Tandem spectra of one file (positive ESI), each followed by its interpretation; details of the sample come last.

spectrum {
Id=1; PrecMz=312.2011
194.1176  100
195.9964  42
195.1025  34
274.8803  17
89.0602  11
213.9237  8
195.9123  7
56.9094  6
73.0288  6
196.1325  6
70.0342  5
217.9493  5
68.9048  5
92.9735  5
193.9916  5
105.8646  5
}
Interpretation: By mass alone: 89.0602 C4H9O2+, 73.0288 C3H5O2+. Formula: undetermined. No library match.

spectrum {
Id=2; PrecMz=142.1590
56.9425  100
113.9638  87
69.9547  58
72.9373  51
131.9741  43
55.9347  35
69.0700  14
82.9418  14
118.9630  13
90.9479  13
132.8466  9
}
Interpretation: Ion formula probably C9H20N+. Much of the strong signal is not assigned to this ion.

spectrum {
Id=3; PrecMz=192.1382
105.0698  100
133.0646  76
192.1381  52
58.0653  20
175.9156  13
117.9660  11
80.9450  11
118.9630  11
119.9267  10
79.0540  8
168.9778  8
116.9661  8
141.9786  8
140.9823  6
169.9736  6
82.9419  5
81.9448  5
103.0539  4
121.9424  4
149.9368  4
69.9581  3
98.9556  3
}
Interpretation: Ion formula probably C12H18NO+. The call may need more than this one scan.
Peaks: 192.1381 = C12H18NO+ (precursor) | 133.0646 = C9H9O+ (loss of C3H9N) | 105.0698 = C8H9+ (loss of C4H9NO) | 103.0539 = C8H7+ (loss of C4H11NO) | 79.0540 = C6H7+ (loss of C6H11NO) | 58.0653 = C3H8N+ (loss of C9H10O)

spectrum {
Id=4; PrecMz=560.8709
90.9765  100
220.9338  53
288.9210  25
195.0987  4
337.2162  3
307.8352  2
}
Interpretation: Reads as inorganic or metal-containing ion.

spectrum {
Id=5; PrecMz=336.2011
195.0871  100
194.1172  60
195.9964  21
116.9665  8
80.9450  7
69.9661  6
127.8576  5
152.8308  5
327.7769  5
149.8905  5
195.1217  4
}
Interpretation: Tentative formulas, best first: C15H30NO7+ 0.13. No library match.

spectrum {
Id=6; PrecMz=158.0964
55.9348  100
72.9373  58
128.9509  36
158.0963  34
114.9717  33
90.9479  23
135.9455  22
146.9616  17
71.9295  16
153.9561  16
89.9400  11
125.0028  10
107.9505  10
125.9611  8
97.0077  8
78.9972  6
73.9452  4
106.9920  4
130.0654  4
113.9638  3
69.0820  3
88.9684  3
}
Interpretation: Ion formula probably C11H12N+. The call may need more than this one scan. Much of the strong signal is not assigned to this ion.

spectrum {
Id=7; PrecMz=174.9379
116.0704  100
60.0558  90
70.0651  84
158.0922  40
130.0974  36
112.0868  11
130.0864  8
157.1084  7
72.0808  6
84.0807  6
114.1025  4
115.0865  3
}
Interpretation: Formula: undetermined. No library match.

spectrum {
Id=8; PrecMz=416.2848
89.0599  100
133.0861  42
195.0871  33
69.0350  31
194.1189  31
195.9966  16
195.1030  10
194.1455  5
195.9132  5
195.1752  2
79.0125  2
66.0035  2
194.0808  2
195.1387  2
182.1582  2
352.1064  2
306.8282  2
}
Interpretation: By mass alone: 133.0861 C6H13O3+, 89.0599 C4H9O2+. Formula: undetermined. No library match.

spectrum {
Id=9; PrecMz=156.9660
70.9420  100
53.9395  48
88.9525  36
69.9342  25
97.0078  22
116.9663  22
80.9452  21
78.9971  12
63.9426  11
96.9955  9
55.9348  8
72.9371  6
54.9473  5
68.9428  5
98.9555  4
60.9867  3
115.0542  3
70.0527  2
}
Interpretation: Reads as inorganic or metal-containing ion.

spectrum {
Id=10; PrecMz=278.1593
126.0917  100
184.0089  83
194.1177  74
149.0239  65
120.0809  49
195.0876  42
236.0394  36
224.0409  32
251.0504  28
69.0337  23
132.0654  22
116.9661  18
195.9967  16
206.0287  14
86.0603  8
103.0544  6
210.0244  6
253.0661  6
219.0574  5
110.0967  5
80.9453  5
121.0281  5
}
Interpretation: Ion formula probably C12H24NO6+. The call may need more than this one scan.
Peaks: 194.1177 = C11H16NO2+ (loss of CH8O4) | 149.0239 = C8H5O3+ (loss of C4H19NO3) | 121.0281 = C7H5O2+ (loss of C5H19NO4) | 103.0544 = C8H7+ (loss of C4H17NO6) | 69.0337 = C4H5O+

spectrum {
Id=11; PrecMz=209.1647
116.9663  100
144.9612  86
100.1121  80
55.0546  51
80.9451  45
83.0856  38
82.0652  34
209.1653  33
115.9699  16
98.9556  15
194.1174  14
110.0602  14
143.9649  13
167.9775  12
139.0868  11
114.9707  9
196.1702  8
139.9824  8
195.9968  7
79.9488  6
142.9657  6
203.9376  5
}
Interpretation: Ion formula probably C12H21N2O+. Much of the strong signal is not assigned to this ion.

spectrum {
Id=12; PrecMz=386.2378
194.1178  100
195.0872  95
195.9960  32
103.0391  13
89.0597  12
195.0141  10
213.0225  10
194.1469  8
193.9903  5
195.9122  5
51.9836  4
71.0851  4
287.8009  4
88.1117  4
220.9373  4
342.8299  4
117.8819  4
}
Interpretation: By mass alone: 103.0391 C4H7O3+, 89.0597 C4H9O2+. Formula: undetermined. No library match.

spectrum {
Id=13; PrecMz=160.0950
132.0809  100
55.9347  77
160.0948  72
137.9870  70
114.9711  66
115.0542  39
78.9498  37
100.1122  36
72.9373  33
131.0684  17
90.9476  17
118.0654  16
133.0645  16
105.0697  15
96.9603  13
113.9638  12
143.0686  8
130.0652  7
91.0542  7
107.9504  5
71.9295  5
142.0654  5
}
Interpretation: By mass alone: 100.1122 C6H14N+. Formula: undetermined. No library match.

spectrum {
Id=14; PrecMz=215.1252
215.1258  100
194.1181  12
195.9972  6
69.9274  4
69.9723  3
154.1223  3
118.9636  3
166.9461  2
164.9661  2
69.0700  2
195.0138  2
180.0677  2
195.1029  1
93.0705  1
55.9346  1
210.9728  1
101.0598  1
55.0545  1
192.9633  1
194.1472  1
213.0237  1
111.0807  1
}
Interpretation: Formula: undetermined. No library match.

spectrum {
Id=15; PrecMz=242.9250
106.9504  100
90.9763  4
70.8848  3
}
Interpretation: Reads as inorganic or metal-containing ion.

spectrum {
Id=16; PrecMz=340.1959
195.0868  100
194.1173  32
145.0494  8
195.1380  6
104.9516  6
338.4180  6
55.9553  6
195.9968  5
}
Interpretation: Tentative formulas, best first: C14H30NO8+ 0.70. Assuming C14H30NO8+: main product ions: 195.1380 C12H19O2+, 195.0868 C7H15O6+, 194.1173 C11H16NO2+, 145.0494 C6H9O4+. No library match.

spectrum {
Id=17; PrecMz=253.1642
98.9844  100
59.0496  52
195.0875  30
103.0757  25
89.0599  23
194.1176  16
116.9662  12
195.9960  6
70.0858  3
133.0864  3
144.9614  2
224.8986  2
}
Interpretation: The ion is C11H25O6+.

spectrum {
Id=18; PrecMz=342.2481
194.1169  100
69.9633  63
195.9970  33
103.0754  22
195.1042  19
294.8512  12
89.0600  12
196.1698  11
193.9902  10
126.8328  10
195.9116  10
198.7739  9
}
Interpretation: By mass alone: 103.0754 C5H11O2+, 89.0600 C4H9O2+. Formula: undetermined. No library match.

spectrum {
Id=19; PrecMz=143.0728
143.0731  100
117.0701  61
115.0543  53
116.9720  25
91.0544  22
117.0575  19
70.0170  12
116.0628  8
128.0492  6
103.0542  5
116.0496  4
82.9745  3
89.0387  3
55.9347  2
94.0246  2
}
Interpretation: Precursor loses HCN to 116.0628. By mass alone: 128.0492 C9H6N+, 116.0496 C8H6N+, 115.0543 C9H7+, 103.0542 C8H7+. Formula: undetermined. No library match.

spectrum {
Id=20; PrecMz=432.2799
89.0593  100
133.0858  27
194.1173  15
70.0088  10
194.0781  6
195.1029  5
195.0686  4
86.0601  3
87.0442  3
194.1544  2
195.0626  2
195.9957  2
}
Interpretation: Likely Nonaethylene glycol, OCCOCCOCCOCCOCCOCCOCCOCCOCCO (C18H38O10, [M+NH4]+). Likely class: Organooxygen compounds.
Peaks: 194.1173 = C11H16NO2+ | 133.0858 = C6H13O3+ (*CCOCCOCCO) | 89.0593 = C4H9O2+ (*CCOCCO)
Possible structures for C18H38O10 [M+NH4]+ (probability): 73% Nonaethylene glycol, OCCOCCOCCOCCOCCOCCOCCOCCOCCO | 27% not listed

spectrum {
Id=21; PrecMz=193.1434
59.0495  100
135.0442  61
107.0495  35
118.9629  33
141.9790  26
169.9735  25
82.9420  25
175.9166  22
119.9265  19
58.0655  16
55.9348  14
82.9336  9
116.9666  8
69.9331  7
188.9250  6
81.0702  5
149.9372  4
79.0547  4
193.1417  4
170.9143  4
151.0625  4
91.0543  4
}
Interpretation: Ion formula probably C9H21O4+. Much of the strong signal is not assigned to this ion.

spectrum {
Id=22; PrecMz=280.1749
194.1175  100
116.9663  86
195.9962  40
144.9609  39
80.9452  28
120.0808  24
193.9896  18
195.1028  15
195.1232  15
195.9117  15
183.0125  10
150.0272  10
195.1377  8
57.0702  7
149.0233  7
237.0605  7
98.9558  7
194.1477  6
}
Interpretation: By mass alone: 120.0808 C8H10N+, 57.0702 C4H9+. Formula: undetermined. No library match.
